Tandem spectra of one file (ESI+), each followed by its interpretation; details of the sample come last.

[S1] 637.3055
• 88.923|0.01
• 145.950|0.01
• 149.122|0.02
• 184.074|0.07
• 314.737|0.01
• 324.650|0.01
• 423.285|0.07
• 428.001|0.02
• 525.178|0.11
• 553.423|0.02
• 581.244|1.00 C29H43O8P2+ (C4H8 lost)
• 600.704|0.01
• 617.518|0.02
• 637.306|0.66 precursor
Call: Tentative composition C33H51O8P2+. This ion alone may not settle the call. RT = 13.9 min

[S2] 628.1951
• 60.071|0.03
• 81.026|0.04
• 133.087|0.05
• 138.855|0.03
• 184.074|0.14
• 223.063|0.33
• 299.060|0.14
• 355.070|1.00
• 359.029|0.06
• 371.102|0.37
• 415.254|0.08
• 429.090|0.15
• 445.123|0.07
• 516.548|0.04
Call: Likely siloxane background ion. RT = 14.0 min

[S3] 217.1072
• 89.060|0.12 C4H9O2+
• 101.061|0.03
• 111.044|0.18 C6H7O2+
• 129.055|0.11 C6H9O3+ (C4H8O2 lost)
• 155.070|0.34 C8H11O3+ (C2H6O2 lost)
• 173.081|0.76 C8H13O4+ (C2H4O lost)
• 199.098|0.06
• 217.107|1.00 precursor
Call: [M+H]+ of C10H16O5; best candidate, uncertain: Lactone G (AA-DEG), O=C1CCCCC(=O)OCCOCCO1. A better scan would help confirm this. RT = 14.0 min.
Possible structures for C10H16O5 [M+H]+ (probability): 0.58 Lactone G (AA-DEG), O=C1CCCCC(=O)OCCOCCO1 | 0.42 other

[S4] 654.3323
• 52.019|0.01
• 63.040|0.02
• 68.885|0.01
• 90.020|0.02
• 106.113|0.02
• 117.141|0.02
• 184.073|0.23
• 224.906|0.02
• 247.220|0.02
• 429.301|0.03
• 581.243|0.42 C29H43O8P2+ (C4H11N lost)
• 637.306|1.00 C33H51O8P2+ (NH3 lost)
Call: Tentative composition C33H54NO8P2+. A better scan would help confirm this. RT = 14.0 min

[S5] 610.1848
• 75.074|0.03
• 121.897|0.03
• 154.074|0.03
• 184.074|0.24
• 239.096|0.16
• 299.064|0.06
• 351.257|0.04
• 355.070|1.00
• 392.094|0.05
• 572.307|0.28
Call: Likely siloxane background ion. RT = 14.1 min

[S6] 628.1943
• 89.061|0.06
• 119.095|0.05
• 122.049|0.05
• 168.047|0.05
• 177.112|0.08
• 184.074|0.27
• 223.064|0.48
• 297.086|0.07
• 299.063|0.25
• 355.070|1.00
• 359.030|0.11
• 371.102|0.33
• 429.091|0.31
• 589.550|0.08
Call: Likely siloxane background ion. RT = 14.2 min

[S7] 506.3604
• 144.138|0.03
• 168.138|0.03
• 247.243|0.03
• 264.269|1.00 C18H34N+
• 390.373|0.33
• 408.384|0.26 C26H50NO2+ (H3PO4 lost)
• 488.350|0.29 C26H51NO5P+ (H2O lost)
Call: Probably CerP 26:1;O2, C26H52NO6P, as [M+H]+. RT = 14.2 min

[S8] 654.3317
• 71.051|0.23
• 82.047|0.02
• 184.074|0.16
• 581.244|0.42 C29H43O8P2+ (C4H11N lost)
• 637.306|1.00 C33H51O8P2+ (NH3 lost)
• 641.616|0.02
Call: C33H54NO8P2+; most likely C33H50O8P2 as [M+NH4]+. No structure assigned. A better scan would help confirm this. RT = 14.2 min.
Possible structures for C33H50O8P2 [M+NH4]+ (probability): 0.32 CC(C)(C)c1ccc(OP2(=O)OCC3(CO2)COP(=O)(Oc2ccc(C(C)(C)C)cc2C(C)(C)C)OC3)c(C(C)(C)C)c1 | 0.04 CC(C)(C)c1cccc(C(C)(C)C)c1OP1(=O)OCC2(CO1)COP(=O)(Oc1c(C(C)(C)C)cccc1C(C)(C)C)OC2 (in silico) | 0.64 other

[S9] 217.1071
• 50.055|0.02
• 56.939|0.02
• 89.060|0.05 C4H9O2+
• 97.101|0.02
• 111.044|0.26 C6H7O2+
• 129.055|0.08 C6H9O3+ (C4H8O2 lost)
• 155.070|0.37 C8H11O3+ (C2H6O2 lost)
• 173.081|0.82 C8H13O4+ (C2H4O lost)
• 199.096|0.12 C10H15O4+ (H2O lost)
• 217.107|1.00 precursor
Call: [M+H]+ of C10H16O5; best candidate, uncertain: Lactone G (AA-DEG), O=C1CCCCC(=O)OCCOCCO1. A better scan would help confirm this. RT = 14.3 min.
Possible structures for C10H16O5 [M+H]+ (probability): 0.58 Lactone G (AA-DEG), O=C1CCCCC(=O)OCCOCCO1 | 0.42 other

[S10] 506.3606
• 144.138|0.03
• 168.139|0.02
• 247.242|0.02
• 264.269|1.00 C18H34N+
• 390.373|0.32
• 408.384|0.23 C26H50NO2+ (H3PO4 lost)
• 488.350|0.24 C26H51NO5P+ (H2O lost)
Call: Probably CerP 26:1;O2, C26H52NO6P, as [M+H]+. RT = 14.4 min

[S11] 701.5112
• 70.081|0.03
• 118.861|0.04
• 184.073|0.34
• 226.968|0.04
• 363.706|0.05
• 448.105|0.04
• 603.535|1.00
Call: Mass differences fit H3PO4 to 603.535. Formula candidates: C39H74O8P+ (61% of fragment height). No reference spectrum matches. RT = 14.4 min

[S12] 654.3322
• 184.074|0.14
• 258.092|0.03
• 374.736|0.03
• 440.196|0.03
• 581.243|0.38 C29H43O8P2+ (C4H11N lost)
• 637.306|1.00 C33H51O8P2+ (NH3 lost)
Call: [M+NH4]+ of C33H50O8P2; best candidate, uncertain: CC(C)(C)c1ccc(OP2(=O)OCC3(CO2)COP(=O)(Oc2ccc(C(C)(C)C)cc2C(C)(C)C)OC3)c(C(C)(C)C)c1. A better scan would help confirm this. RT = 14.4 min.
Possible structures for C33H50O8P2 [M+NH4]+ (probability): 0.57 CC(C)(C)c1ccc(OP2(=O)OCC3(CO2)COP(=O)(Oc2ccc(C(C)(C)C)cc2C(C)(C)C)OC3)c(C(C)(C)C)c1 | 0.43 other

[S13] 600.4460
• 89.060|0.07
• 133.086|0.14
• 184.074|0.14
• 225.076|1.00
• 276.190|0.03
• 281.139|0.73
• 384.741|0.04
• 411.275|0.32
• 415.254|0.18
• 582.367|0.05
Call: Fragments with one fitting formula: 133.086 C6H13O3+, 89.060 C4H9O2+. No formula scored well. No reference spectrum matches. RT = 14.4 min

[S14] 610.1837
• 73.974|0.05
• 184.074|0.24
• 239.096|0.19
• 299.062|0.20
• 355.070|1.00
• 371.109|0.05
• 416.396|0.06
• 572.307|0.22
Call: Likely siloxane background ion. RT = 14.4 min

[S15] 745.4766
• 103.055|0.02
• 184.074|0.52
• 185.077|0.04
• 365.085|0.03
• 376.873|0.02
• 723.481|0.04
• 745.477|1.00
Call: C38H70N2O10P+; most likely C38H66NO10P as [M+NH4]+. No structure assigned. RT = 14.5 min

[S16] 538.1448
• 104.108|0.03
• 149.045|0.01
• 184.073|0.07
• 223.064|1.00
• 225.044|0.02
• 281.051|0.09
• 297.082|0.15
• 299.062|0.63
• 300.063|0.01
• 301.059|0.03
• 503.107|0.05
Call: Likely siloxane background ion. RT = 14.5 min

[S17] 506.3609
• 144.138|0.03
• 168.139|0.02
• 247.241|0.03
• 264.269|1.00 C18H34N+
• 320.151|0.02
• 390.373|0.30
• 408.384|0.27 C26H50NO2+ (H3PO4 lost)
• 488.351|0.26 C26H51NO5P+ (H2O lost)
Call: Probably CerP 26:1;O2, C26H52NO6P, as [M+H]+. RT = 14.6 min

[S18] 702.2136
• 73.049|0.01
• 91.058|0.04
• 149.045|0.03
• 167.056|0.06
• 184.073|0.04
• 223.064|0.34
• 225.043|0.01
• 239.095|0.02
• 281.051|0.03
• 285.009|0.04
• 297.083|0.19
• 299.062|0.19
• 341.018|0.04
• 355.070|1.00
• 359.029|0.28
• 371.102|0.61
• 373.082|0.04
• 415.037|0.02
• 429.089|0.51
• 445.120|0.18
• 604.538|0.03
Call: Likely siloxane background ion. RT = 14.6 min

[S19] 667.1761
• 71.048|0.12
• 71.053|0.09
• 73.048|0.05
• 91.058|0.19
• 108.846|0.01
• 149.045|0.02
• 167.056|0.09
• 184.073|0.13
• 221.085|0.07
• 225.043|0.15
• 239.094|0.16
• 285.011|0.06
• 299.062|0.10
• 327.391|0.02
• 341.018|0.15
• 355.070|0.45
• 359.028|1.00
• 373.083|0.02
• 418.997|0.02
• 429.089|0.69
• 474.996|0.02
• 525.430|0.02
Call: Likely siloxane background ion. RT = 14.7 min

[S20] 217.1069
• 83.050|0.02
• 89.061|0.07 C4H9O2+
• 111.045|0.25 C6H7O2+
• 129.054|0.03
• 155.071|0.31 C8H11O3+ (C2H6O2 lost)
• 173.081|0.81 C8H13O4+ (C2H4O lost)
• 186.237|0.02
• 199.097|0.07 C10H15O4+ (H2O lost)
• 217.107|1.00 precursor
Call: [M+H]+ of C10H16O5; best candidate, uncertain: Lactone G (AA-DEG), O=C1CCCCC(=O)OCCOCCO1. A better scan would help confirm this. RT = 14.7 min.
Possible structures for C10H16O5 [M+H]+ (probability): 0.58 Lactone G (AA-DEG), O=C1CCCCC(=O)OCCOCCO1 | 0.42 other

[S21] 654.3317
• 71.056|0.34
• 74.097|0.02
• 115.988|0.03
• 184.074|0.19
• 305.003|0.02
• 581.245|0.41 C29H43O8P2+ (C4H11N lost)
• 637.306|1.00 C33H51O8P2+ (NH3 lost)
Call: C33H54NO8P2+; most likely C33H50O8P2 as [M+NH4]+. No structure assigned. A better scan would help confirm this. RT = 14.8 min.
Possible structures for C33H50O8P2 [M+NH4]+ (probability): 0.32 CC(C)(C)c1ccc(OP2(=O)OCC3(CO2)COP(=O)(Oc2ccc(C(C)(C)C)cc2C(C)(C)C)OC3)c(C(C)(C)C)c1 | 0.04 CC(C)(C)c1cccc(C(C)(C)C)c1OP1(=O)OCC2(CO1)COP(=O)(Oc1c(C(C)(C)C)cccc1C(C)(C)C)OC2 (in silico) | 0.64 other

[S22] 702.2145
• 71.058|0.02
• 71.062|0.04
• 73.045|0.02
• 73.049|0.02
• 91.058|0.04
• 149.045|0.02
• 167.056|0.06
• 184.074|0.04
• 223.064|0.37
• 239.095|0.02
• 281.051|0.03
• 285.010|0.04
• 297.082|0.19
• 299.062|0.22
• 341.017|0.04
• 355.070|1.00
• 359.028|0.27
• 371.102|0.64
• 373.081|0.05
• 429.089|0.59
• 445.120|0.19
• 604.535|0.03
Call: Likely siloxane background ion. RT = 14.8 min

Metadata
Species: Mus musculus
MS platform: Q Exactive
Sample metadata: material: whole brain; genotype: wild type; extract: chloroform lipid extract, 3x diluted
Study: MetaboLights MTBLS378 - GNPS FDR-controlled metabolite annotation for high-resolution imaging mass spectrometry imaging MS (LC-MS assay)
